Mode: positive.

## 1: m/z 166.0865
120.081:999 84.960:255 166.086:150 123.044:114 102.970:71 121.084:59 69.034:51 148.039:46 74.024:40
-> Mass differences fit CH2O2 to 120.081. Fragments: 123.044 C7H7O2+, 120.081 C8H10N+, 74.024 C2H4NO2+, 69.034 C4H5O+. [M+H]+ of C9H11NO2; best candidate, uncertain: Phenylalanine, NC(Cc1ccccc1)C(=O)O. Estimated probability 0.59. Observed at 0.4 min.
Possible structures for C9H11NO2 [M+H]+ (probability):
  Phenylalanine, NC(Cc1ccccc1)C(=O)O 0.59
  none of these 0.41

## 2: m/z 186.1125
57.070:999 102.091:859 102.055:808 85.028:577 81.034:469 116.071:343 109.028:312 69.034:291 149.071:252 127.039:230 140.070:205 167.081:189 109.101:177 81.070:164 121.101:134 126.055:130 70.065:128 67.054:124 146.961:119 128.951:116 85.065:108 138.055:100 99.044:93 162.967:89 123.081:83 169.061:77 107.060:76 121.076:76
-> Mass differences fit C2H6O to 140.070, C3H9N to 127.039, C5H7NO3 to 57.070. Assigned ions: 102.091 C5H12NO+, 57.070 C4H9+. Likely formula C9H15NO3 ([M+H]+, ion C9H16NO3+). Estimated probability 0.76. Observed at 0.4 min.
Possible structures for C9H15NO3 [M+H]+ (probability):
  CC(=O)CC(=O)NC(=O)CC(C)C (in silico) 0.07
  2-methyl-N-(3-oxobutanoyl)butanamide, CCC(C)C(=O)NC(=O)CC(C)=O 0.06
  N-(3-oxobutanoyl)pentanamide, CCCCC(=O)NC(=O)CC(C)=O 0.04
  none of these 0.83

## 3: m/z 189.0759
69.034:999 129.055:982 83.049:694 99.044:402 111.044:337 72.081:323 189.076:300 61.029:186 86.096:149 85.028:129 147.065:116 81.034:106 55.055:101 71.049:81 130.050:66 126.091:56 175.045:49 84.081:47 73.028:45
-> Mass differences fit C2H2O to 147.065, C2H4O2 to 129.055. By mass alone: 129.055 C6H9O3+, 83.049 C5H7O+, 69.034 C4H5O+. Observed at 0.3 min.

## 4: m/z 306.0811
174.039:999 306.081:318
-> Mass differences fit C5H8O4 to 174.039. Likely Guanosine, Nc1nc2c(ncn2C2OC(CO)C(O)C2O)c(=O)[nH]1 or a close isomer (C10H13N5O5, [M+Na]+). Class: Purine nucleosides. Estimated probability 0.76. Observed at 0.4 min.
Possible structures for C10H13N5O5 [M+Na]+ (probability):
  Guanosine, Nc1nc2c(ncn2C2OC(CO)C(O)C2O)c(=O)[nH]1 0.38
  none of these 0.62

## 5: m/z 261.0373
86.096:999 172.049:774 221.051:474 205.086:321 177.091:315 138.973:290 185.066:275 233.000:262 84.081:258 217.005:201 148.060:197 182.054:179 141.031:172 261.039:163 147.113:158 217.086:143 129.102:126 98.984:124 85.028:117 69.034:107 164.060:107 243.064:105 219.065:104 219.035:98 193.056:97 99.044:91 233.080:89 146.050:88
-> Mass differences fit C6H10O5 to 98.984. By mass alone: 85.028 C4H5O2+, 84.081 C5H10N+, 69.034 C4H5O+. Possible markers: 84.081 (lysine or pipecolate immonium). Observed at 0.3 min.

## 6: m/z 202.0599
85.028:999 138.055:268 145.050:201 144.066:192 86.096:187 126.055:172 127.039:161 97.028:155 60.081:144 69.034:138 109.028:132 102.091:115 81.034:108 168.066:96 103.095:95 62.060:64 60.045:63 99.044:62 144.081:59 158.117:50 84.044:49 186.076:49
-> By mass alone: 145.050 C6H9O4+, 138.055 C7H8NO2+, 85.028 C4H5O2+. Possible markers: 85.028 (the acylcarnitine marker). Observed at 0.3 min.

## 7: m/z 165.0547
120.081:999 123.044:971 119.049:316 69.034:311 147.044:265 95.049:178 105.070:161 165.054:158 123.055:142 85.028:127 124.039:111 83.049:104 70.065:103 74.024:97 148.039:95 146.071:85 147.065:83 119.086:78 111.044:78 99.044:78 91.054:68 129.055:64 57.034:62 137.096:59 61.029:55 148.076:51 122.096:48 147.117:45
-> Mass differences fit H2O to 147.044, C2H2O to 123.044, CH2O2 to 119.049. By mass alone: 123.044 C7H7O2+, 95.049 C6H7O+, 69.034 C4H5O+. Observed at 0.4 min.

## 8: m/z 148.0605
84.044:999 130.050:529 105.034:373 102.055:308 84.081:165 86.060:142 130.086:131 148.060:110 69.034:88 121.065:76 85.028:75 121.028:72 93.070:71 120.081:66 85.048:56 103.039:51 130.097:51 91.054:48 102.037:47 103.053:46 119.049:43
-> Mass differences fit H2O to 130.050, CH2O2 to 102.055, CH2O2 + H2O to 84.044. Assigned ions: 130.050 C5H8NO3+, 102.055 C4H8NO2+, 86.060 C4H8NO+, 84.044 C4H6NO+. [M+H]+ of C5H9NO4; best candidate, uncertain: glutamic acid, NC(CCC(=O)O)C(=O)O. Class: Carboxylic acids and derivatives. Estimated probability 0.56. Observed at 0.3 min.
Possible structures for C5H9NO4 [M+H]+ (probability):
  glutamic acid, NC(CCC(=O)O)C(=O)O 0.56
  none of these 0.44

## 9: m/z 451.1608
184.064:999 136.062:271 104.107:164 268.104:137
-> By mass alone: 136.062 C5H6N5+, 104.107 C5H14NO+. Possible markers: 136.062 (protonated adenine), 104.107 (choline). Observed at 0.3 min.

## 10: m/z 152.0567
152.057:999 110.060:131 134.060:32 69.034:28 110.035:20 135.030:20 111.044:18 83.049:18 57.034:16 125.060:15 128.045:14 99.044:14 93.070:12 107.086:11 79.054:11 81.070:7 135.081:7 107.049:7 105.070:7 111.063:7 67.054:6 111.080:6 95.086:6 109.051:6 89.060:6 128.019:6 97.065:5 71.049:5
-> Mass differences fit NH3 to 135.030. Peaks explained: 135.030 C5H3N4O+, 110.035 C4H4N3O+. Best ion formula, uncertain: C5H6N5O+. Observed at 0.4 min.

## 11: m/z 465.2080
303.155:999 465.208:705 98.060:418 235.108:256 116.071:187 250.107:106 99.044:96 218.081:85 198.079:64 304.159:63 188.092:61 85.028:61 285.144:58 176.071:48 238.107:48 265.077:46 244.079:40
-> Mass differences fit C6H10O5 to 303.155. Peaks explained: 303.155 C13H23N2O6+, 235.108 C12H15N2O3+, 116.071 C5H10NO2+, 98.060 C5H8NO+. Tentatively COC1=C(NC(CCC(N)=O)COC2OC(CO)C(O)C(O)C2O)CC(O)(CO)CC1=O or a related isomer (C19H32N2O11, [M+H]+). Estimated probability 0.52. Observed at 0.3 min.
Possible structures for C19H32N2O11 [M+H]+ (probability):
  COC1=C(NC(CCC(N)=O)COC2OC(CO)C(O)C(O)C2O)CC(O)(CO)CC1=O 0.26
  COC1=C(NC(CCC(N)=O)COC2C(CO)OC(O)C(O)C2O)CC(O)(CO)CC1=O 0.13
  none of these 0.61

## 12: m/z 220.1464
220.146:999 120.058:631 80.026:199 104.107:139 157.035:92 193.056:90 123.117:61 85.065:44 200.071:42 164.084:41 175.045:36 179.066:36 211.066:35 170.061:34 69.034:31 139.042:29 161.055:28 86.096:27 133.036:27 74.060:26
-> Main product ions: 164.084 C7H15ClNO+, 123.117 C9H15+, 120.058 C5H11ClN+, 104.107 C5H14NO+, 85.065 C5H9O+, 80.026 C2H7ClN+. Likely formula C11H22ClNO ([M+H]+, ion C11H23ClNO+). Estimated probability 0.72. Observed at 0.3 min.
Possible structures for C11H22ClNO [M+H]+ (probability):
  CC1(C)CC(O)CC(C)(C)N1CCCl (in silico) 0.16
  none of these 0.84

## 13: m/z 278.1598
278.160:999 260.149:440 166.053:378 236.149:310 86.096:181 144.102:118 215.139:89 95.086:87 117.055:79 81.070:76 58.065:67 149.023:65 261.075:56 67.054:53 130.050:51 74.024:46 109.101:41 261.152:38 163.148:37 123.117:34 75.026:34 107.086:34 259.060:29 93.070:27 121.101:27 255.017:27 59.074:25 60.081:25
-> Mass differences fit H2O to 260.149, C2H2O to 236.149. Best ion formula, uncertain: C12H24NO6+. Estimated probability 0.63. Observed at 0.4 min.

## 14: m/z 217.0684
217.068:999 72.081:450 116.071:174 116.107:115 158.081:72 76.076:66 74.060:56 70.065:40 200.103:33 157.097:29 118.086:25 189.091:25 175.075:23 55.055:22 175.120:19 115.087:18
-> Best ion formula, uncertain: C7H14NaO6+. A better scan would help confirm this. Observed at 0.3 min.

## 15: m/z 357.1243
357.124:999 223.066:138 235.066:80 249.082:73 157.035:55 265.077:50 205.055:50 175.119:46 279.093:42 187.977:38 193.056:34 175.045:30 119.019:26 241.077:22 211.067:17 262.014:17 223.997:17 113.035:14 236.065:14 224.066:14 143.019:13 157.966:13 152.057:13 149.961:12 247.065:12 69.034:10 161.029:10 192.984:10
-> Mass differences fit C6H10O4 to 211.067. By mass alone: 113.035 C4H5N2O2+, 69.034 C4H5O+. Observed at 0.3 min.

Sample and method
Species: Alternaria
Mass spectrometer: Q Exactive
Extract: ethyl acetate
Material: fungal culture extract
Time: 3 weeks
Method: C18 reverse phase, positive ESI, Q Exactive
Study: Chemical and Genetic Fungal Diversity
